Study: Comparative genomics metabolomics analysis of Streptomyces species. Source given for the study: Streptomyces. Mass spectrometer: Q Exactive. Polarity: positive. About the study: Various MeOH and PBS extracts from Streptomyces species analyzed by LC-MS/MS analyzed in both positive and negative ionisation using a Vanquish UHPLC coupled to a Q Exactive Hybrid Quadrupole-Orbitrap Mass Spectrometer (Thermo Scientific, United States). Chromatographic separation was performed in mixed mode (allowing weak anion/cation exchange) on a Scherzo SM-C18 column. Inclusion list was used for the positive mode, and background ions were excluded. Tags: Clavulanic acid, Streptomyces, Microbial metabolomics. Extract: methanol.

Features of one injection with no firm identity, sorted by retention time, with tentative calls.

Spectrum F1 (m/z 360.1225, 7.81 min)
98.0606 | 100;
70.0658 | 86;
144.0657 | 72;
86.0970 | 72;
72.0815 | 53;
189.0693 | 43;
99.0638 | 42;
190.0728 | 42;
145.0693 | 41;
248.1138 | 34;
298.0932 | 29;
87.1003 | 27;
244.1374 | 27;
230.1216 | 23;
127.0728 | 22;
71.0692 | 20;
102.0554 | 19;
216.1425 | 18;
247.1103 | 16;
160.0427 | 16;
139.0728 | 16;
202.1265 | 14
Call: [M+H]+ of C14H21N3O6S; a weak lead is Isopenicillin N, CC1(C)SC2C(NC(=O)CCCC(N)C(=O)O)C(=O)N2C1C(=O)O or something close to it.
Peak assignments: 248.1138: C10H18NO6+; 244.1374: C12H22NO2S+; 230.1216: C11H20NO2S+; 216.1425: C11H22NOS+; 202.1265: C10H20NOS+; 189.0693: C7H13N2O2S+; 160.0427: C6H10NO2S+; 145.0693: C7H13OS+; 144.0657: C6H10NO3+; 102.0554: C4H8NO2+; 98.0606: C5H8NO+; 86.0970: C5H12N+; 72.0815: C4H10N+; 70.0658: C4H8N+
Structure candidates for C14H21N3O6S [M+H]+, most likely first: Isopenicillin N, CC1(C)SC2C(NC(=O)CCCC(N)C(=O)O)C(=O)N2C1C(=O)O: 0.42; not listed: 0.58

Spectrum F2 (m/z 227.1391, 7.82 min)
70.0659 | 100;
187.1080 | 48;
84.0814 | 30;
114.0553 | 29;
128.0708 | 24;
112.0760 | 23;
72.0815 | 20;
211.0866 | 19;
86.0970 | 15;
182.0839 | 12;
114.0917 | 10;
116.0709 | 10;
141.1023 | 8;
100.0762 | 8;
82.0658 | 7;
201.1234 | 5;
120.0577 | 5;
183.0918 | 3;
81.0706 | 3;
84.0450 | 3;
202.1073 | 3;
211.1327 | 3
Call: Likely formula C11H18N2O3 ([M+H]+, ion C11H19N2O3+).
Peak assignments: 201.1234: C9H17N2O3+ loss of C2H2; 187.1080: C8H15N2O3+ loss of C3H4; 141.1023: C7H13N2O+ loss of C4H6O2; 128.0708: C6H10NO2+ loss of C5H9NO; 116.0709: C5H10NO2+; 114.0917: C6H12NO+; 114.0553: C5H8NO2+; 112.0760: C6H10NO+; 100.0762: C5H10NO+; 86.0970: C5H12N+; 84.0814: C5H10N+; 82.0658: C5H8N+; 72.0815: C4H10N+; 70.0659: C4H8N+

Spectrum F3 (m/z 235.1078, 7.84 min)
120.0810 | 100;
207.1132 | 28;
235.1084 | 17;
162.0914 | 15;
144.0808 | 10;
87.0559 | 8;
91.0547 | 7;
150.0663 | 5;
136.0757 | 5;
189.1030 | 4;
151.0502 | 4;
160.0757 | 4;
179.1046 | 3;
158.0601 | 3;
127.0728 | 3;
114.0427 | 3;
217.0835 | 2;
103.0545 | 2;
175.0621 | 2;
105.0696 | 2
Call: [M+H]+ of C12H14N2O3; a weak lead is CYCLO(-PHE-SER), O=C1NC(Cc2ccccc2)C(=O)NC1CO or something close to it.
Peak assignments: 235.1084: C12H15N2O3+ (precursor); 207.1132: C11H15N2O2+ loss of CO; 189.1030: C11H13N2O+ loss of CH2O2; 162.0914: C10H12NO+ loss of C2H3NO2; 151.0502: C7H7N2O2+ loss of C5H8O; 144.0808: C10H10N+ loss of C2H5NO3; 136.0757: C8H10NO+ loss of C4H5NO2; 120.0810: C8H10N+; 91.0547: C7H7+; 87.0559: C3H7N2O+
Structure candidates, most likely first: CYCLO(-PHE-SER), O=C1NC(Cc2ccccc2)C(=O)NC1CO as [M+H]+: 0.60; Ser-phe, NC(CO)C(=O)NC(Cc1ccccc1)C(=O)O as [M+H-H2O]+: 0.06; not listed: 0.34

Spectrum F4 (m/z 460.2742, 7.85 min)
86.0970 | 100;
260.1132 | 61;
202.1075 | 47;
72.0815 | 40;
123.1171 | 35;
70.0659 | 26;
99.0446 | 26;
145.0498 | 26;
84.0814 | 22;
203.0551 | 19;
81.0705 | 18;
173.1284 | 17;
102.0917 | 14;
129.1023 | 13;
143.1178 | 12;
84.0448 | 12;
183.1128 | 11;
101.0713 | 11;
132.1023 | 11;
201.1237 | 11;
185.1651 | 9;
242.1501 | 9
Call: Low-mass fragments fit 173.1284 C8H17N2O2+, 145.0498 C6H9O4+, 143.1178 C7H15N2O+, 132.1023 C6H14NO2+, 129.1023 C6H13N2O+, 123.1171 C9H15+, 102.0917 C5H12NO+, 101.0713 C4H9N2O+, 99.0446 C5H7O2+, 86.0970 C5H12N+, 84.0814 C5H10N+, 84.0448 C4H6NO+, 81.0705 C6H9+, 72.0815 C4H10N+. Possible markers: 86.0970 (leucine or isoleucine immonium), 84.0814 (lysine or pipecolate immonium). Formula: undetermined. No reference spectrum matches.

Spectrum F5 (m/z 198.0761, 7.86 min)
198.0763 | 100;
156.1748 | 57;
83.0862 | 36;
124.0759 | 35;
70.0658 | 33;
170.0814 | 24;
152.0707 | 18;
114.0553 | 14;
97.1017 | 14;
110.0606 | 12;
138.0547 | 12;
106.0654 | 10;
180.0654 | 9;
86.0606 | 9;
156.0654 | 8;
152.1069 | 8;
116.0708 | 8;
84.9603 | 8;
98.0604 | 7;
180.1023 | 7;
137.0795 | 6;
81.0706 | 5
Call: Ion formula probably C9H12NO4+.
Peak assignments: 198.0763: C9H12NO4+ (precursor); 180.0654: C9H10NO3+ loss of H2O; 170.0814: C8H12NO3+ loss of CO; 156.0654: C7H10NO3+ loss of C2H2O; 152.0707: C8H10NO2+ loss of CH2O2; 138.0547: C7H8NO2+ loss of C2H4O2; 124.0759: C7H10NO+ loss of C2H2O3; 116.0708: C5H10NO2+ loss of C4H2O2; 114.0553: C5H8NO2+ loss of C4H4O2; 110.0606: C6H8NO+ loss of C3H4O3; 106.0654: C7H8N+ loss of C2H4O4; 98.0604: C5H8NO+; 86.0606: C4H8NO+; 83.0862: C6H11+; 81.0706: C6H9+; 70.0658: C4H8N+

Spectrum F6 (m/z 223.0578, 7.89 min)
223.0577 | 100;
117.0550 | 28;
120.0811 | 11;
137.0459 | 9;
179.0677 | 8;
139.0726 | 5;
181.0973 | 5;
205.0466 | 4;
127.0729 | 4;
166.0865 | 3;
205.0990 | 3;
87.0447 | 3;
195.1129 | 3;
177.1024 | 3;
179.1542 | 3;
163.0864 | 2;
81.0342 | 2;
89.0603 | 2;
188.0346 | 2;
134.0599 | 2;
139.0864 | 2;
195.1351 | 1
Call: Neutral losses: H2O to 205.0466, CO2 to 179.0677. Low-mass fragments fit 137.0459 C5H5N4O+, 117.0550 C5H9O3+, 89.0603 C4H9O2+, 87.0447 C4H7O2+, 81.0342 C5H5O+. Formula: undetermined. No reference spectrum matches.

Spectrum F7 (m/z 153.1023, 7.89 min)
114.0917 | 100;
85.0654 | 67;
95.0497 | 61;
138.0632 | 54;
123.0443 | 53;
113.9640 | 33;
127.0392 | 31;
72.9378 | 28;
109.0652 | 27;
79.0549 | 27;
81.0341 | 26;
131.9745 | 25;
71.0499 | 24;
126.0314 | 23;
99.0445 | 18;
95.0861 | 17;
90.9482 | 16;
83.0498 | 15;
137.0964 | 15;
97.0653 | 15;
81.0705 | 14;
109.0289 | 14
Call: Likely formula C8H12N2O ([M+H]+, ion C8H13N2O+).
Peak assignments: 114.0917: C6H12NO+ loss of C2HN; 109.0652: C7H9O+ loss of CH4N2; 97.0653: C6H9O+ loss of C2H4N2; 95.0861: C7H11+ loss of CH2N2O; 95.0497: C6H7O+ loss of C2H6N2; 85.0654: C5H9O+ loss of C3H4N2; 83.0498: C5H7O+ loss of C3H6N2; 81.0705: C6H9+ loss of C2H4N2O; 81.0341: C5H5O+ loss of C3H8N2; 79.0549: C6H7+ loss of C2H6N2O; 71.0499: C4H7O+ loss of C4H6N2

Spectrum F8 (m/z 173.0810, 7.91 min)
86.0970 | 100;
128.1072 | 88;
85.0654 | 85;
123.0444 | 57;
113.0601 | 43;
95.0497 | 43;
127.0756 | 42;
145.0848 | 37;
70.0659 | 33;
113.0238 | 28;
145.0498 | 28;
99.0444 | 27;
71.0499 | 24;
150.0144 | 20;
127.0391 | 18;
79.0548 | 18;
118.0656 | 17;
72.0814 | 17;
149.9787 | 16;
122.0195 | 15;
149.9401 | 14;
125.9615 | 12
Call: Neutral losses: C2H4 to 145.0498, CH2O2 to 127.0756, C2H6O to 127.0391, C2H4O2 to 113.0601. Low-mass fragments fit 145.0498 C6H9O4+, 127.0756 C7H11O2+, 127.0391 C6H7O3+, 118.0656 C8H8N+, 113.0601 C6H9O2+, 113.0238 C5H5O3+, 99.0444 C5H7O2+, 95.0497 C6H7O+, 85.0654 C5H9O+, 79.0548 C6H7+. Formula: undetermined. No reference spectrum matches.

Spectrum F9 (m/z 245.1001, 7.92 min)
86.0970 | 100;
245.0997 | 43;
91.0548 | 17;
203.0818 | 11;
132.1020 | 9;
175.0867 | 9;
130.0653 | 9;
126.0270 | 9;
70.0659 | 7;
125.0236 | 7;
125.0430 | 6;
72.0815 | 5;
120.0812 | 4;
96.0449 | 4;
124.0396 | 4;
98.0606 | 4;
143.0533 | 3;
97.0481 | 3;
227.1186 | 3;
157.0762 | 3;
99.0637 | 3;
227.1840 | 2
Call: Low-mass fragments fit 91.0548 C7H7+, 86.0970 C5H12N+, 72.0815 C4H10N+. Possible markers: 91.0548 (benzyl or tropylium), 86.0970 (leucine or isoleucine immonium). Formula: undetermined. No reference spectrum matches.

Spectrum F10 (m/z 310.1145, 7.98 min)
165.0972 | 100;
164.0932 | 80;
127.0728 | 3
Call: Ion formula probably C12H16N5O5+.

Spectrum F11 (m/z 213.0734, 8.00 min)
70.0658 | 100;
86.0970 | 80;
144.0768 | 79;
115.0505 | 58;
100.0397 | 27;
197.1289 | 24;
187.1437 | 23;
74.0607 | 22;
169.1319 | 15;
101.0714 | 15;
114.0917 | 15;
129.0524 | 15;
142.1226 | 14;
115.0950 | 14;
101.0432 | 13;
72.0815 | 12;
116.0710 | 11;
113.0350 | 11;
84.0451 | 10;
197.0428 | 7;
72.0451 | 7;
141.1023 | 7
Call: Low-mass fragments fit 144.0768 C5H10N3O2+, 101.0714 C4H9N2O+, 84.0451 C4H6NO+, 72.0451 C3H6NO+, 70.0658 C4H8N+. Possible markers: 70.0658 (proline immonium). Formula: undetermined. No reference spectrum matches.

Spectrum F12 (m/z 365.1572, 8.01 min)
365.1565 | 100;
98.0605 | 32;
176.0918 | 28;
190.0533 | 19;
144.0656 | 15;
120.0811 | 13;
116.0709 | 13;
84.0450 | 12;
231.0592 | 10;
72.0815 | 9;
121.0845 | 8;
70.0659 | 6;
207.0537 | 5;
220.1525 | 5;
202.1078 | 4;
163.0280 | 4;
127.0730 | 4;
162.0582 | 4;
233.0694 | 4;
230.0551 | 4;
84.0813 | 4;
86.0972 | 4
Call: Ion formula probably C15H21N6O5+. The call may need more than this one scan.
Peak assignments: 365.1565: C15H21N6O5+ (precursor); 230.0551: C9H6N6O2+•; 207.0537: C10H9NO4+•; 202.1078: C9H16NO4+; 176.0918: C7H14NO4+; 144.0656: C6H10NO3+; 120.0811: C8H10N+; 116.0709: C5H10NO2+; 98.0605: C5H8NO+; 86.0972: C5H12N+; 84.0813: C5H10N+; 84.0450: C4H6NO+; 72.0815: C4H10N+; 70.0659: C4H8N+

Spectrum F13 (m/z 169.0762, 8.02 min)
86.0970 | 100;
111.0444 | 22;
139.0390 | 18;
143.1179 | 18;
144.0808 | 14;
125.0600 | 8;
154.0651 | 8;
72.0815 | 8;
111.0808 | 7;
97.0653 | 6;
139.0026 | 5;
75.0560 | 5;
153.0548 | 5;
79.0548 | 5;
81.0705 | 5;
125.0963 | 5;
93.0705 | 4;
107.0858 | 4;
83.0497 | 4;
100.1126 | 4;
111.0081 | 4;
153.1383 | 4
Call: Low-mass fragments fit 86.0970 C5H12N+, 75.0560 C2H7N2O+. Possible markers: 86.0970 (leucine or isoleucine immonium). Formula: undetermined. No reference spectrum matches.

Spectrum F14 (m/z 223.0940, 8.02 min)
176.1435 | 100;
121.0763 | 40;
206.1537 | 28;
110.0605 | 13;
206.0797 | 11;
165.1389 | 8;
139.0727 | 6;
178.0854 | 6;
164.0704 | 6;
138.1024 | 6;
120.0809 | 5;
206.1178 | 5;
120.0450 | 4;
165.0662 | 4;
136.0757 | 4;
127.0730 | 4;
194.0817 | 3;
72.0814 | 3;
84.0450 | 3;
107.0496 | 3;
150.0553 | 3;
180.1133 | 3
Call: Ion formula probably C10H16NaO4+. This scan alone may not settle the call. Much of the strong signal is not assigned to this ion.

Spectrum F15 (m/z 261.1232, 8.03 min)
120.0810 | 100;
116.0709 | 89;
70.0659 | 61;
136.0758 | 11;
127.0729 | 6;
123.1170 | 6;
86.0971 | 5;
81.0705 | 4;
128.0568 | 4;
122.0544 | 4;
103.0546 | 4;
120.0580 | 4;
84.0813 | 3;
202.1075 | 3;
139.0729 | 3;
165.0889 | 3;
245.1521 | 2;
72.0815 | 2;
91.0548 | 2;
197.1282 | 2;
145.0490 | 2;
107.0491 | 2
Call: Likely cyclo(tyrosyl-prolyl), O=C1NC(Cc2ccc(O)cc2)C(=O)N2CCCC12 or a close isomer (C14H16N2O3, [M+H]+). Likely class: Carboxylic acids and derivatives.
Peak assignments: 136.0758: C8H10NO+; 120.0810: C8H10N+; 116.0709: C5H10NO2+; 86.0971: C5H12N+; 81.0705: C6H9+; 70.0659: C4H8N+
Structure candidates for C14H16N2O3 [M+H]+, most likely first: cyclo(tyrosyl-prolyl), O=C1NC(Cc2ccc(O)cc2)C(=O)N2CCCC12: 0.71; cyclo(-L-Phe-D-6-Hyp), O=C1C(Cc2ccccc2)N=C(O)C2(O)CCCN12: 0.08; 3S-hydroxylcyclo(S-Pro-S-Phe), O=C1NC(Cc2ccccc2)C(=O)N2C(O)CCC12: 0.07; cyclo(Phe-4-Hyp), O=C1C(Cc2ccccc2)N=C(O)C2CC(O)CN12: 0.04; not listed: 0.10

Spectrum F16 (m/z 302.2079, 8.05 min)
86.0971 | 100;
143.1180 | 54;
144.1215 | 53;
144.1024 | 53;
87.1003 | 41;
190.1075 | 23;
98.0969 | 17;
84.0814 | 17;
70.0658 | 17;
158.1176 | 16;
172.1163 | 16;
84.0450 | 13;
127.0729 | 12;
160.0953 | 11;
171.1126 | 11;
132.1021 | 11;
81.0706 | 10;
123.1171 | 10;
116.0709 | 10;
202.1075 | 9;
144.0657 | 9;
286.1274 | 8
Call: Likely formula C14H27N3O4 ([M+H]+, ion C14H28N3O4+). This scan alone may not settle the call.
Peak assignments: 202.1075: C9H16NO4+; 190.1075: C8H16NO4+; 171.1126: C8H15N2O2+; 158.1176: C8H16NO2+; 144.1024: C7H14NO2+; 144.0657: C6H10NO3+; 143.1180: C7H15N2O+; 132.1021: C6H14NO2+; 123.1171: C9H15+; 116.0709: C5H10NO2+; 98.0969: C6H12N+; 86.0971: C5H12N+; 84.0814: C5H10N+; 84.0450: C4H6NO+; 81.0706: C6H9+; 70.0658: C4H8N+

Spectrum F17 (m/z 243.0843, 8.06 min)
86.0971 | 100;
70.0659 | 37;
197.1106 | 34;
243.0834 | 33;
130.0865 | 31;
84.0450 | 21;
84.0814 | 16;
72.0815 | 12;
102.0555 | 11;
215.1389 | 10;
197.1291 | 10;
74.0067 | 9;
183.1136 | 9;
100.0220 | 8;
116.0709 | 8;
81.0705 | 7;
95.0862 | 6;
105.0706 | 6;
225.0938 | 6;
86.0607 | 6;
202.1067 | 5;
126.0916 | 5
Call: Low-mass fragments fit 105.0706 C8H9+, 102.0555 C4H8NO2+, 86.0607 C4H8NO+, 84.0814 C5H10N+, 84.0450 C4H6NO+, 81.0705 C6H9+. Possible markers: 84.0814 (lysine or pipecolate immonium), 84.0450 (glutamate or glutamine fragment). Formula: undetermined. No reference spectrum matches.

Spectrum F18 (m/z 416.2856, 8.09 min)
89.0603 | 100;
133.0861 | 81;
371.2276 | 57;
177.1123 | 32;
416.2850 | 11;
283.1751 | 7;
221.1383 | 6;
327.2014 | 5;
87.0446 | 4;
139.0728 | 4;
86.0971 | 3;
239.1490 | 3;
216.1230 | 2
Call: Likely formula C18H38O9 ([M+NH4]+, ion C18H42NO9+).
Peak assignments: 416.2850: C18H42NO9+ (precursor); 371.2276: C16H35O9+ loss of C2H7N; 327.2014: C14H31O8+ loss of C4H11NO; 283.1751: C12H27O7+; 221.1383: C10H21O5+; 177.1123: C8H17O4+; 133.0861: C6H13O3+; 89.0603: C4H9O2+
Structure candidates for C18H38O9 [M+NH4]+, most likely first: 3,6,9,12,15,18,21,24-octaoxahexacosan-1-ol, CCOCCOCCOCCOCCOCCOCCOCCOCCO: 0.41; not listed: 0.59

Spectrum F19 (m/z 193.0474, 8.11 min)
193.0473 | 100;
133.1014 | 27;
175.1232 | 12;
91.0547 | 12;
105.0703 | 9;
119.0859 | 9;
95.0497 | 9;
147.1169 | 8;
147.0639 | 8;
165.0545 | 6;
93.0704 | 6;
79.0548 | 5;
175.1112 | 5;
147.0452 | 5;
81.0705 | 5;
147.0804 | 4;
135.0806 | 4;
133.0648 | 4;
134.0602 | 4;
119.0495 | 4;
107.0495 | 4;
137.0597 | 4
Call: Low-mass fragments fit 107.0495 C7H7O+, 95.0497 C6H7O+, 93.0704 C7H9+, 91.0547 C7H7+, 81.0705 C6H9+, 79.0548 C6H7+. Possible markers: 91.0547 (benzyl or tropylium). Formula: undetermined. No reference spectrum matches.

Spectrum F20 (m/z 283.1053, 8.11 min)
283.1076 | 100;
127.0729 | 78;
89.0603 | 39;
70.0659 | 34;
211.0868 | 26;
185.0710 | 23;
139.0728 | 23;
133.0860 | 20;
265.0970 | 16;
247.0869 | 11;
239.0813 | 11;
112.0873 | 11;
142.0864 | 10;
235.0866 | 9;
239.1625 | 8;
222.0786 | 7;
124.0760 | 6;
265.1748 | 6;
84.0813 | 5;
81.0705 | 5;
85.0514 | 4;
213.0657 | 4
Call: Neutral losses: C2H8NO4P to 142.0864. Low-mass fragments fit 142.0864 C7H12NO2+, 133.0860 C6H13O3+, 124.0760 C7H10NO+, 112.0873 C5H10N3+, 89.0603 C4H9O2+, 84.0813 C5H10N+, 81.0705 C6H9+. Possible markers: 133.0860 (polyethylene glycol unit), 89.0603 (polyethylene glycol unit). Formula: undetermined. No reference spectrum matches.

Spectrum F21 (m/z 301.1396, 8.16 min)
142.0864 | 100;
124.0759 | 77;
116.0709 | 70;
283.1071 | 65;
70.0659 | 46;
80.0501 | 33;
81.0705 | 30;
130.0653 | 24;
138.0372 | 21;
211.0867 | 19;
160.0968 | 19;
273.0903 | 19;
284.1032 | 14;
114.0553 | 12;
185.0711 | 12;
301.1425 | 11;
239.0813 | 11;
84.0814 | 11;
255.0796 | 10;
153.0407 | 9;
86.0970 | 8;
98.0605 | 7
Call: Likely formula C13H20N2O6 ([M+H]+, ion C13H21N2O6+).
Peak assignments: 301.1425: C13H21N2O6+ (precursor); 211.0867: C13H11N2O+ loss of H10O5; 185.0711: C11H9N2O+; 160.0968: C7H14NO3+; 142.0864: C7H12NO2+; 130.0653: C9H8N+; 124.0759: C7H10NO+; 116.0709: C5H10NO2+; 114.0553: C5H8NO2+; 98.0605: C5H8NO+; 86.0970: C5H12N+; 84.0814: C5H10N+; 81.0705: C6H9+; 80.0501: C5H6N+; 70.0659: C4H8N+

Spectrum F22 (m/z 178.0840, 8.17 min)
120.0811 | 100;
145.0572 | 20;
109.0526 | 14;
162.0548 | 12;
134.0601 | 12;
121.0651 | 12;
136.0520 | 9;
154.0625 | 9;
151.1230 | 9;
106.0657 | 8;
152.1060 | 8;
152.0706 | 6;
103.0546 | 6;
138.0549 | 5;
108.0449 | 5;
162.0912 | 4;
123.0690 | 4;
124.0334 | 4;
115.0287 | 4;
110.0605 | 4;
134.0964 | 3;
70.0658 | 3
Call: Low-mass fragments fit 106.0657 C7H8N+. Formula: undetermined. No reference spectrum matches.
